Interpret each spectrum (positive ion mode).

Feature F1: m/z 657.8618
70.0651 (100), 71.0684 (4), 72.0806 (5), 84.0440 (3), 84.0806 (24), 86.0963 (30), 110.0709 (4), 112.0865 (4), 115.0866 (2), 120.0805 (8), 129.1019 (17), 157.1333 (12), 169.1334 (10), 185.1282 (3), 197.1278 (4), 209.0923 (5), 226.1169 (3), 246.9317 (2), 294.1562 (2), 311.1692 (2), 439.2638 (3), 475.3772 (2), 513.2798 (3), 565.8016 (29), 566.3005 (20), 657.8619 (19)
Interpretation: Low-mass fragments fit 169.1334 C9H17N2O+, 157.1333 C8H17N2O+, 129.1019 C6H13N2O+, 120.0805 C8H10N+, 86.0963 C5H12N+, 84.0806 C5H10N+, 70.0651 C4H8N+. Possible markers: 86.0963 (leucine or isoleucine immonium), 84.0806 (lysine or pipecolate immonium), 70.0651 (proline immonium). Observed at 3.5 min.

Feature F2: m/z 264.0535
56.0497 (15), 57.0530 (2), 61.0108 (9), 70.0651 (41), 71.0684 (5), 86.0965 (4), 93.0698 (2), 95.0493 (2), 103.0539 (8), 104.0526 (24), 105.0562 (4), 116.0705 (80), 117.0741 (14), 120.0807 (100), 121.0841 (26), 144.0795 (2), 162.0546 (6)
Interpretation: Candidate ion formulas, none certain: C9H14NO6S+, score 0.61. Top candidate: [M+H]+ of C9H13NO6S. Under C9H14NO6S+: assigned ions: 162.0546 C9H8NO2+, 120.0807 C8H10N+, 116.0705 C5H10NO2+, 104.0526 C4H10NS+, 103.0539 C8H7+, 70.0651 C4H8N+, 61.0108 C2H5S+, 56.0497 C3H6N+. Observed at 3.5 min.

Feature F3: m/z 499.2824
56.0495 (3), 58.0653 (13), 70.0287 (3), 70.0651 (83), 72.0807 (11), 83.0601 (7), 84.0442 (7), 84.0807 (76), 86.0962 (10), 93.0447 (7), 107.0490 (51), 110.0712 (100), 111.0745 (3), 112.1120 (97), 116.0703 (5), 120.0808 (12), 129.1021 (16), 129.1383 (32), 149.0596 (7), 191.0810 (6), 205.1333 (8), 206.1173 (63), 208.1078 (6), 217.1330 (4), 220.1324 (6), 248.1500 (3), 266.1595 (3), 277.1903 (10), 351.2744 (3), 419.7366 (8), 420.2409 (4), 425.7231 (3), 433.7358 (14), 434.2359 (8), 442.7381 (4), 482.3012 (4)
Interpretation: Low-mass fragments fit 129.1383 C7H17N2+, 129.1021 C6H13N2O+, 120.0808 C8H10N+, 112.1120 C7H14N+, 110.0712 C5H8N3+, 107.0490 C7H7O+, 93.0447 C5H5N2+, 86.0962 C5H12N+, 84.0807 C5H10N+, 84.0442 C4H6NO+, 83.0601 C4H7N2+, 72.0807 C4H10N+, 70.0651 C4H8N+, 58.0653 C3H8N+. Possible markers: 110.0712 (histidine immonium), 84.0807 (lysine or pipecolate immonium), 70.0651 (proline immonium). Observed at 3.5 min.

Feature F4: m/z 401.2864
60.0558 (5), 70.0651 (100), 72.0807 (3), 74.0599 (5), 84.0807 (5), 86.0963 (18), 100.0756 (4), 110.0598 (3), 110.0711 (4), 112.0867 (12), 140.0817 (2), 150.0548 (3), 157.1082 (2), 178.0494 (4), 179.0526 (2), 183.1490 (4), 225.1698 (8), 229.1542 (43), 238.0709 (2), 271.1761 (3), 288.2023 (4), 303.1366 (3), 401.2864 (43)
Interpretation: Likely formula C18H36N6O4 ([M+H]+, ion C18H37N6O4+). Likely class: Polypeptides. (p = 0.97). Observed at 3.6 min.
Annotated peaks: 401.2864 = C18H37N6O4+ precursor | 288.2023 = C12H26N5O3+ | 229.1542 = C11H21N2O3+ | 225.1698 = C11H21N4O+ | 183.1490 = C10H19N2O+ | 178.0494 = C9H8NO3+ | 112.0867 = C5H10N3+ | 110.0711 = C5H8N3+ | 100.0756 = C5H10NO+ | 86.0963 = C5H12N+ | 84.0807 = C5H10N+ | 74.0599 = C3H8NO+ | 70.0651 = C4H8N+
Ranked candidates for C18H36N6O4 [M+H]+: Arg-Ile-Ile, CCC(C)C(NC(=O)C(NC(=O)C(N)CCCN=C(N)N)C(C)CC)C(=O)O (0.08) | Arg-Leu-Ile, CCC(C)C(NC(=O)C(CC(C)C)NC(=O)C(N)CCCN=C(N)N)C(=O)O (0.03) | something else (0.89)

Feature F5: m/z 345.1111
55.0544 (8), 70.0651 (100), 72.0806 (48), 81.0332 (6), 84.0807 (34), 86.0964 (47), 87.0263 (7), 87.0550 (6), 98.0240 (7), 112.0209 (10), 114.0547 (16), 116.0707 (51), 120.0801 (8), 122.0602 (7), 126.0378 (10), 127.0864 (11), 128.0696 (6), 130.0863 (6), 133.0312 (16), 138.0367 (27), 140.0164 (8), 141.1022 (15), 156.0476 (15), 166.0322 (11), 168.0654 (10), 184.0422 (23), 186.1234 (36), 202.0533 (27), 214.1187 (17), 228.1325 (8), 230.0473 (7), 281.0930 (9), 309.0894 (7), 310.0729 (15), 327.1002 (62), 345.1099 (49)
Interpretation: Neutral losses: H2O to 327.1002. Candidate ion formulas, none certain: C14H21N2O6S+, score 0.86. Top candidate: [M+H]+ of C14H20N2O6S. Under C14H21N2O6S+: main product ions: 327.1002 C14H19N2O5S+, 310.0729 C14H16NO5S+, 309.0894 C14H17N2O4S+, 230.0473 C9H12NO4S+, 202.0533 C8H12NO3S+, 184.0422 C8H10NO2S+, 168.0654 C8H10NO3+, 166.0322 C8H8NOS+, 156.0476 C7H10NOS+, 141.1022 C7H13N2O+, 140.0164 C6H6NOS+, 138.0367 C7H8NS+, 133.0312 C5H9O2S+, 130.0863 C6H12NO2+, 128.0696 C6H10NO2+, 127.0864 C6H11N2O+, 126.0378 C6H8NS+, 122.0602 C7H8NO+, 120.0801 C8H10N+, 116.0707 C5H10NO2+, 114.0547 C5H8NO2+, 112.0209 C5H6NS+, 98.0240 C4H4NO2+, 87.0550 C3H7N2O+, 87.0263 C4H7S+, 86.0964 C5H12N+, 84.0807 C5H10N+, 81.0332 C5H5O+, 72.0806 C4H10N+, 70.0651 C4H8N+, 55.0544 C4H7+. Observed at 3.6 min.

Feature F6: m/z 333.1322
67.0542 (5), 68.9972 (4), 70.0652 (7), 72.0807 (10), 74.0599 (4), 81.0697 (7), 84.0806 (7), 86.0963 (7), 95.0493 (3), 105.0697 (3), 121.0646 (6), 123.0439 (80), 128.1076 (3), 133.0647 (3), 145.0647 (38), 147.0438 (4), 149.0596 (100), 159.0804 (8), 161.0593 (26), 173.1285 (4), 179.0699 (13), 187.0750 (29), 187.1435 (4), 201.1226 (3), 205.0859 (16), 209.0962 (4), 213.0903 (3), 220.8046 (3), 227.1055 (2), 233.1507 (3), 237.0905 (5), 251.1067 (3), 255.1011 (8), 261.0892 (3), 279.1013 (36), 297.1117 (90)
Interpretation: Ion formula probably C18H21O6+. A better scan would help confirm this. (p = 0.87). Observed at 3.8 min.
Annotated peaks: 297.1117 = C18H17O4+ | 279.1013 = C18H15O3+ | 255.1011 = C16H15O3+ | 237.0905 = C16H13O2+ | 205.0859 = C12H13O3+ | 187.0750 = C12H11O2+ | 179.0699 = C10H11O3+ | 161.0593 = C10H9O2+ | 159.0804 = C11H11O+ | 149.0596 = C9H9O2+ | 145.0647 = C10H9O+ | 123.0439 = C7H7O2+ | 121.0646 = C8H9O+ | 81.0697 = C6H9+ | 68.9972 = C3HO2+ | 67.0542 = C5H7+

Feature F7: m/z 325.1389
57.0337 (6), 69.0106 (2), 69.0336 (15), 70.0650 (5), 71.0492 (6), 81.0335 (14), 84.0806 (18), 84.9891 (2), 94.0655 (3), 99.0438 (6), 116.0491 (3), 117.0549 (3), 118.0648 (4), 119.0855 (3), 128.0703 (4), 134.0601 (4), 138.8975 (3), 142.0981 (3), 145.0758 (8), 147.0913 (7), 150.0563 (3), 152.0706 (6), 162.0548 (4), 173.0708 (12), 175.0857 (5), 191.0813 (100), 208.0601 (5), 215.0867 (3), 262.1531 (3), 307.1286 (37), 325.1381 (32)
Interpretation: [M+H]+ of C15H20N2O6, probably Quinoxalinedione + 2Methyl +, Cc1cc2[nH]c(=O)c(=O)n(CC(O)C(O)C(O)CO)c2cc1C. Likely class: Diazanaphthalenes. (p = 0.74). Observed at 3.8 min.
Annotated peaks: 325.1381 = C15H21N2O6+ precursor | 307.1286 = C15H19N2O5+ | 208.0601 = C10H10NO4+ | 191.0813 = C10H11N2O2+ (*n1c(=O)c(=O)[nH]c2cc(C)c(C)cc21) | 175.0857 = C10H11N2O+ | 173.0708 = C10H9N2O+ | 162.0548 = C9H8NO2+ | 152.0706 = C8H10NO2+ | 147.0913 = C9H11N2+ | 145.0758 = C9H9N2+ | 128.0703 = C6H10NO2+ | 99.0438 = C5H7O2+ | 84.0806 = C5H10N+ | 81.0335 = C5H5O+ | 71.0492 = C4H7O+ | 70.0650 = C4H8N+ | 69.0336 = C4H5O+ | 57.0337 = C3H5O+
Ranked candidates for C15H20N2O6 [M+H]+: Quinoxalinedione + 2Methyl +, Cc1cc2[nH]c(=O)c(=O)n(CC(O)C(O)C(O)CO)c2cc1C (0.74) | something else (0.26)

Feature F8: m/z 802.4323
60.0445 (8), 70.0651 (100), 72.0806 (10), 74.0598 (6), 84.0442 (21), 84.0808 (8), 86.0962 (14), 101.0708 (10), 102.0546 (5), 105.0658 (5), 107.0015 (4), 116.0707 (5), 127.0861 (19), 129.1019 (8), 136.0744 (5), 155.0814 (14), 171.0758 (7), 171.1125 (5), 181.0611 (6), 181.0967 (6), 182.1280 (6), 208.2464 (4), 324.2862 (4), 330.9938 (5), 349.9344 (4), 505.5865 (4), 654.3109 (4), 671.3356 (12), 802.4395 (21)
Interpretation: Low-mass fragments fit 171.0758 C7H11N2O3+, 155.0814 C7H11N2O2+, 129.1019 C6H13N2O+, 127.0861 C6H11N2O+, 105.0658 C3H9N2O2+, 101.0708 C4H9N2O+, 86.0962 C5H12N+, 84.0808 C5H10N+, 84.0442 C4H6NO+, 74.0598 C3H8NO+, 72.0806 C4H10N+, 70.0651 C4H8N+, 60.0445 C2H6NO+. Possible markers: 84.0442 (glutamate or glutamine fragment), 70.0651 (proline immonium). Observed at 3.9 min.

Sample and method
Organism or sample type: Mus musculus
Mass spectrometer: Q Exactive
Study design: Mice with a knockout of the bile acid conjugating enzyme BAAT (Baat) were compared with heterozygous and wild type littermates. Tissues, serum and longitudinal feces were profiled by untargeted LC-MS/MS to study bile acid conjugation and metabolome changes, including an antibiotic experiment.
Sample: material: feces; extract: 70% methanol
Data set: BAAT knockout mouse metabolome
Repository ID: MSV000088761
